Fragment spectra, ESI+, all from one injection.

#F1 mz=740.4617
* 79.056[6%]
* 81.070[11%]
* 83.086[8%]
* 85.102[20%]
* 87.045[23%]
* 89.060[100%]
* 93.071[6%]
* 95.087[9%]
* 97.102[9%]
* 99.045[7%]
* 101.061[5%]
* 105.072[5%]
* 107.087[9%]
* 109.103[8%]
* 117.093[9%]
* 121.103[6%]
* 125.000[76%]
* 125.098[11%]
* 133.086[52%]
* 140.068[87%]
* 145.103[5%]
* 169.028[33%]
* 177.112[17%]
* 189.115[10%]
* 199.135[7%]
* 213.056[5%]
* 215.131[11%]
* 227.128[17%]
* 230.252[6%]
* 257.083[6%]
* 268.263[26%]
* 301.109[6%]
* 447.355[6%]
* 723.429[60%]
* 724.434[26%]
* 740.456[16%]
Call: Tentative composition C32H70NO17+. This spectrum alone may not be enough to confirm it. RT 4.9 min.
Annotated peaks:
  81.070: C6H9+
  83.086: C6H11+
  85.102: C6H13+
  87.045: C4H7O2+
  89.060: C4H9O2+
  97.102: C7H13+
  99.045: C5H7O2+
  189.115: C12H15NO+•
  213.056: C13H9O3+
  215.131: C14H17NO+•
  227.128: C12H19O4+
  257.083: C15H13O4+
  268.263: C17H34NO+
  301.109: C17H17O5+

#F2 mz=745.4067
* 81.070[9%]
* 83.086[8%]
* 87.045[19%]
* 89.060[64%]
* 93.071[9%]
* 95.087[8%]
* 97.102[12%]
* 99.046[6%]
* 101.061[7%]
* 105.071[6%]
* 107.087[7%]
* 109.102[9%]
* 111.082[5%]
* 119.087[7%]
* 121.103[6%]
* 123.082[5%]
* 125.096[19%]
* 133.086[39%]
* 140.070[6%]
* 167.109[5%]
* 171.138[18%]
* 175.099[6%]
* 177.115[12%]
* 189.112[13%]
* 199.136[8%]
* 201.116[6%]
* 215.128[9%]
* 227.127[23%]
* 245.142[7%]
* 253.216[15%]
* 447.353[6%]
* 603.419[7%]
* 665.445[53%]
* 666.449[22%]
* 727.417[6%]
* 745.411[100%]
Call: Small ions: 109.102 C8H13+, 97.102 C7H13+, 89.060 C4H9O2+, 87.045 C4H7O2+, 83.086 C6H11+, 81.070 C6H9+. Possible markers: 89.060 (polyethylene glycol unit). No formula scored well. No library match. RT 4.9 min.

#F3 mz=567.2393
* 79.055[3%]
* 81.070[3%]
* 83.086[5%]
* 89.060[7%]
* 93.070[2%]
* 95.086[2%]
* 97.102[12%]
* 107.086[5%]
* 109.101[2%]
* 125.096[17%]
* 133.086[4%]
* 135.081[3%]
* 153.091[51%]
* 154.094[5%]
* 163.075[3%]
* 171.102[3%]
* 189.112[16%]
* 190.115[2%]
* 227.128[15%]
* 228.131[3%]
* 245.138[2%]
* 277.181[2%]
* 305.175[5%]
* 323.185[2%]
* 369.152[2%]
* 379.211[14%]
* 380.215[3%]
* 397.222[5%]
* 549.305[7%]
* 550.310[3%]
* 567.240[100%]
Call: C26H40NaO12+; most likely C26H40O12 as [M+Na]+. No structure assigned. RT 4.9 min.
Annotated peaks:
  79.055: C6H7+
  81.070: C6H9+
  83.086: C6H11+
  89.060: C4H9O2+
  93.070: C7H9+
  97.102: C7H13+
  107.086: C8H11+
  109.101: C8H13+
  125.096: C8H13O+
  135.081: C9H11O+
  153.091: C9H13O2+
  163.075: C10H11O2+
  171.102: C9H15O3+
  189.112: C9H17O4+
  227.128: C12H19O4+
  369.152: C16H26NaO8+
  567.240: C26H40NaO12+ precursor

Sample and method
Organism: Homo sapiens
Acquired on: Q Exactive
Preparation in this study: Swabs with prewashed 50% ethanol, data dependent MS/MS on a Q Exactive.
Extract: 50% ethanol swab
Material: skin or object surface swab
Project: MS Group 4 Person 4.1 through 4.4
Repository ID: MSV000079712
